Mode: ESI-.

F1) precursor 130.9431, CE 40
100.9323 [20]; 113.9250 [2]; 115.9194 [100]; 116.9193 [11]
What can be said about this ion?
Likely inorganic or metal-containing ion. (p = 0.80). Eluted at 6.9 min.

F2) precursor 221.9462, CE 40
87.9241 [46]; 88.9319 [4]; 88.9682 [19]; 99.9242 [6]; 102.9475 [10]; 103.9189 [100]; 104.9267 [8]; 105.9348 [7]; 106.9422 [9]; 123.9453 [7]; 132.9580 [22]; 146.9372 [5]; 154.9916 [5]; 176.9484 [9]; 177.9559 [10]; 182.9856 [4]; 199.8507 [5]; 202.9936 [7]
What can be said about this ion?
Likely inorganic or metal-containing ion. (p = 0.80). Eluted at 6.9 min.

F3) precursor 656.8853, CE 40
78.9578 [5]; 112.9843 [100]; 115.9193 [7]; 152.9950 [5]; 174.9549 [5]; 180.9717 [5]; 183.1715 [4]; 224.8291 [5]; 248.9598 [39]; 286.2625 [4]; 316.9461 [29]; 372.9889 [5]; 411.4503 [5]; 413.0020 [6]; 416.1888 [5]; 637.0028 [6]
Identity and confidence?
Likely inorganic or metal-containing ion. (p = 0.80). Eluted at 7.0 min.

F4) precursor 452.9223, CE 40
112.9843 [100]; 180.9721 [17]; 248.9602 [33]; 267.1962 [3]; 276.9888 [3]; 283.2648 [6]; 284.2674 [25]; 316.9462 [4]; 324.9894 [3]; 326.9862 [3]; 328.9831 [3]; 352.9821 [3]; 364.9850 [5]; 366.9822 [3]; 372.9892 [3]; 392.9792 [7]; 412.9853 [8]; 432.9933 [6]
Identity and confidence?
Likely inorganic or metal-containing ion. (p = 0.80). Eluted at 7.0 min.

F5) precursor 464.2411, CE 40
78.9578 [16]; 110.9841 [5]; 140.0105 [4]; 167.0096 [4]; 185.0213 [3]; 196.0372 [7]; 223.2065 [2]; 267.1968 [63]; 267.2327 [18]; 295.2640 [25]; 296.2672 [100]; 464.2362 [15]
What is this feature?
Ion formula C21H39NO8P-; adduct and structure open. Class: Glycerophospholipids. (p = 0.95) The spectrum may be mixed. Eluted at 7.0 min.
Peaks: 464.2362 = C21H39NO8P- precursor; 295.2640 = C19H35O2-; 267.2327 = C17H31O2-; 267.1968 = C16H27O3-; 196.0372 = C5H11NO5P-; 167.0096 = C4H8O5P-; 110.9841 = CH4O4P-; 78.9578 = O3P-

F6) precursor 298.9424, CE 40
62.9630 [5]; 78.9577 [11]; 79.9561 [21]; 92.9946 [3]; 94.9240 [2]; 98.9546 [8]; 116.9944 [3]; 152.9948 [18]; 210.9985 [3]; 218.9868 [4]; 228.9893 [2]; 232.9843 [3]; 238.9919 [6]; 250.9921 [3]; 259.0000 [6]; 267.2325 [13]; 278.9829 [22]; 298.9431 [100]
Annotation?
Likely inorganic or metal-containing ion. This scan alone may not settle the call. (p = 0.78) The spectrum may be mixed. Eluted at 7.0 min.

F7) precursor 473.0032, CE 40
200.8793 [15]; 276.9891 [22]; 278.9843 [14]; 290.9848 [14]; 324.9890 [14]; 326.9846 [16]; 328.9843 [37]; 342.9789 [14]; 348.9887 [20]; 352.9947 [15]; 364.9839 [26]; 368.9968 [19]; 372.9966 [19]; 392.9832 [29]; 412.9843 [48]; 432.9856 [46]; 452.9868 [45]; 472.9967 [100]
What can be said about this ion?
Likely metal adduct ion. This scan alone may not settle the call. (p = 0.72). Eluted at 7.0 min.

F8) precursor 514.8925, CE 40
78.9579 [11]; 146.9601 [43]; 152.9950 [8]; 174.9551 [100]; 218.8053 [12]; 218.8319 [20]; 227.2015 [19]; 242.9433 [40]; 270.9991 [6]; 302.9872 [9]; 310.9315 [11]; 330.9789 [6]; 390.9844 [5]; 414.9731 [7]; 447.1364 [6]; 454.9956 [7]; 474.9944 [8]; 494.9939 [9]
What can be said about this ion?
Likely inorganic or metal-containing ion. (p = 0.80) The spectrum may be mixed. Eluted at 7.0 min.

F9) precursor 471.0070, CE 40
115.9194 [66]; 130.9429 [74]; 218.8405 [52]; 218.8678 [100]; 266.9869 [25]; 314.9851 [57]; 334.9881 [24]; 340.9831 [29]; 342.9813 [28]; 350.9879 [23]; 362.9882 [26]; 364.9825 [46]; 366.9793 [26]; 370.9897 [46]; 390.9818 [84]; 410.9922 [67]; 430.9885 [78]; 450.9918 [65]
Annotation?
Likely inorganic or metal-containing ion. This scan alone may not settle the call. (p = 0.78) The spectrum may be mixed. Eluted at 7.0 min.

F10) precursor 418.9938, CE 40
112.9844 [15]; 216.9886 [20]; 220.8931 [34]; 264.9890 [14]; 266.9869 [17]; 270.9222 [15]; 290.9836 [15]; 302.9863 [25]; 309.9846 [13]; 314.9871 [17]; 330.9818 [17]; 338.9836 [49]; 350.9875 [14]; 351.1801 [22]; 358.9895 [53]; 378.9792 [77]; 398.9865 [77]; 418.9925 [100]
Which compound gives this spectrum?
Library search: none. Formula: undetermined. Losses from the precursor: HF to 398.9865. The spectrum may be mixed. Eluted at 7.0 min.

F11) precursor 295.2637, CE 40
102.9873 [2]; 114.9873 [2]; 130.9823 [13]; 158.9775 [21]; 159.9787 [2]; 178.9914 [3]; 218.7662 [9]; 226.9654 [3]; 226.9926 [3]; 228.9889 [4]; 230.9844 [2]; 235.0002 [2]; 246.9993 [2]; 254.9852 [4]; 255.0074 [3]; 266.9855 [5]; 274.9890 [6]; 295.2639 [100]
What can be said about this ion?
Tentative composition C19H35O2-. This scan alone may not settle the call. The spectrum may be mixed. Eluted at 7.0 min.

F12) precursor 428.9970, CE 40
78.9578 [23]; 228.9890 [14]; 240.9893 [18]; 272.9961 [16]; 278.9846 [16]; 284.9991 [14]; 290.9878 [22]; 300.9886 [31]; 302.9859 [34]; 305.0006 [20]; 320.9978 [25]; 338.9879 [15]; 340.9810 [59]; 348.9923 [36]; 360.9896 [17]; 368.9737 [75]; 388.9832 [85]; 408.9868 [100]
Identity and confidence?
Likely inorganic or metal-containing ion. This scan alone may not settle the call. (p = 0.78) The spectrum may be mixed. Eluted at 7.0 min.

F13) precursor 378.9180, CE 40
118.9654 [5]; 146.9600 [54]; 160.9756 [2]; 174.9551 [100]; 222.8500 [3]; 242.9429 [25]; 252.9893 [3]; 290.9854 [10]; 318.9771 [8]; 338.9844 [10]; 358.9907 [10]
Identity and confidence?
Likely inorganic or metal-containing ion. (p = 0.80). Eluted at 7.0 min.

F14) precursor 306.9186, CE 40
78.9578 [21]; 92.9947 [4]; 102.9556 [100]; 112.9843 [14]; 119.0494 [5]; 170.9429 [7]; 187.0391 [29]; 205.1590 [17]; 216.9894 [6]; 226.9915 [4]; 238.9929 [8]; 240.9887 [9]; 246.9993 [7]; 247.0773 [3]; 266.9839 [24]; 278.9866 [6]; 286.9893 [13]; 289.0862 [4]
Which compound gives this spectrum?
Likely inorganic or metal-containing ion. This scan alone may not settle the call. (p = 0.78) The spectrum may be mixed. Eluted at 7.0 min.

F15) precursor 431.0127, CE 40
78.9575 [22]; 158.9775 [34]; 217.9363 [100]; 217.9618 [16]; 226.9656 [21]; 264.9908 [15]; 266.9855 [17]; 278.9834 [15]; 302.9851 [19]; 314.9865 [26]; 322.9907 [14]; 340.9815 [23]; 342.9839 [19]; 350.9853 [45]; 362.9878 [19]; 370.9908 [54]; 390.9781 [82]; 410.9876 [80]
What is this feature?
Likely inorganic or metal-containing ion. This scan alone may not settle the call. (p = 0.78) The spectrum may be mixed. Eluted at 7.0 min.

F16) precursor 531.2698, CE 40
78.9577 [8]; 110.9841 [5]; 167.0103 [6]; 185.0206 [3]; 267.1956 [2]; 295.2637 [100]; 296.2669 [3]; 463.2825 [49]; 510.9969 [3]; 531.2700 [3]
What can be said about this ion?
Tentative composition C24H45NaO9P-. Another ion of the same compound would help confirm this. (p = 0.71). Eluted at 7.0 min.
Peaks: 531.2700 = C24H45NaO9P- precursor; 463.2825 = C23H44O7P- (loss of CHNaO2); 295.2637 = C19H35O2-; 78.9577 = O3P-

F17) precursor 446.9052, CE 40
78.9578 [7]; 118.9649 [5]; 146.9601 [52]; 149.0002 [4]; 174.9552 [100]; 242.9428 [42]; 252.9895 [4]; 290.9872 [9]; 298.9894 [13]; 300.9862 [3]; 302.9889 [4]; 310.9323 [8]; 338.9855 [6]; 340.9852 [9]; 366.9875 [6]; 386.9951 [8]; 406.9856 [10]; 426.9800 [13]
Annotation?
Likely inorganic or metal-containing ion. (p = 0.80) The spectrum may be mixed. Eluted at 7.0 min.

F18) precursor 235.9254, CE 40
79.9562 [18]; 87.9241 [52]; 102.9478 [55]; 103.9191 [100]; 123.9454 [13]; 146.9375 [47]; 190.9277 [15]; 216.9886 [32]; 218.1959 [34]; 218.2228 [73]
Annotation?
Likely inorganic or metal-containing ion. (p = 0.80). Eluted at 7.0 min.

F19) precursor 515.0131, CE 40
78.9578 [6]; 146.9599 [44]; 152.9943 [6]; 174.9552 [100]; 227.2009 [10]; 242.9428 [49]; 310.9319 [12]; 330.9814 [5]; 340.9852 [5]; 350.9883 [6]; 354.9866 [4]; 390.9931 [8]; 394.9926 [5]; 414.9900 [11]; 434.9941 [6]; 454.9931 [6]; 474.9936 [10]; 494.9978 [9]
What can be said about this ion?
Likely inorganic or metal-containing ion. This scan alone may not settle the call. (p = 0.78) The spectrum may be mixed. Eluted at 7.0 min.

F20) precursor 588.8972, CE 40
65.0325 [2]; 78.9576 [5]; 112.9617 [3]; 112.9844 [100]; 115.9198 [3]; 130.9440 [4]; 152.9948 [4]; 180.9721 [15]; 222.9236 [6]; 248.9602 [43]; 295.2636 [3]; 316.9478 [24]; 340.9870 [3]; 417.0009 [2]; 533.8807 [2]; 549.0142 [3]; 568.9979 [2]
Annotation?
Likely inorganic or metal-containing ion. (p = 0.80). Eluted at 7.0 min.

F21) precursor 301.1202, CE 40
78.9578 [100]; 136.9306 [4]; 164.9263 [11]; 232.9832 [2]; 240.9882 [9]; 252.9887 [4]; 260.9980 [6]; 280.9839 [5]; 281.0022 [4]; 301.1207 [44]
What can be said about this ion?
Likely formula C14H23O5P ([M-H]-, ion C14H22O5P-). (p = 0.85) The spectrum may be mixed. Eluted at 7.0 min.
Peaks: 301.1207 = C14H22O5P- precursor; 78.9578 = O3P-

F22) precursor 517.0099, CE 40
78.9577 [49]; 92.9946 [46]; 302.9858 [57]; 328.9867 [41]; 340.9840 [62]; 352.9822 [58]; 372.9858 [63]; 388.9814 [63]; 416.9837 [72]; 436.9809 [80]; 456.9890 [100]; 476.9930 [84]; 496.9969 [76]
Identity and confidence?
Likely inorganic or metal-containing ion. (p = 0.65) The spectrum may be mixed. Eluted at 7.0 min.

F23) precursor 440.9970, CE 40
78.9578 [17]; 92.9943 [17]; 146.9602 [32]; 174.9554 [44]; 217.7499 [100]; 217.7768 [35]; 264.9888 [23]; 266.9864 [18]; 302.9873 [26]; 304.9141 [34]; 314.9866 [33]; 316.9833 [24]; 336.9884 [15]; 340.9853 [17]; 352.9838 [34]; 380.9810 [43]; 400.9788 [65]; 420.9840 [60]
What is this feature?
Likely inorganic or metal-containing ion. (p = 0.65) The spectrum may be mixed. Eluted at 7.0 min.

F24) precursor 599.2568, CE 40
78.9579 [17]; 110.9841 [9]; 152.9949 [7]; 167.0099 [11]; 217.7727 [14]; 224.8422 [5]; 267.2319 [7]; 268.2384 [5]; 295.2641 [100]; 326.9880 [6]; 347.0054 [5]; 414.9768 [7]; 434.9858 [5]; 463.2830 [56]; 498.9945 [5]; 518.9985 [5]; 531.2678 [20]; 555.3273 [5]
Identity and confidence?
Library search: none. Formula candidates: C29H45O9P2- (71% of fragment height). The spectrum may be mixed. Eluted at 7.0 min.

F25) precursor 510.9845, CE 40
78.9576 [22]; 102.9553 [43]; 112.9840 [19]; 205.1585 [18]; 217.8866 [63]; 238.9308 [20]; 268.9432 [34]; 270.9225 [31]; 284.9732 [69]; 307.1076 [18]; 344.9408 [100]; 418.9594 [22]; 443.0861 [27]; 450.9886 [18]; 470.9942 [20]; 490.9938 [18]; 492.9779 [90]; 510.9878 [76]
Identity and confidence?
Likely inorganic or metal-containing ion. (p = 0.80) The spectrum may be mixed. Eluted at 7.0 min.

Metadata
Organism: Edwardsiella tarda
MS platform: Agilent 6470A
This injection: medium: M9 minimal medium; time: 5 h; strain: ATCC 15947; treatment: control (no arginine); material: Bacterial cells; sample source: Wild-type
Data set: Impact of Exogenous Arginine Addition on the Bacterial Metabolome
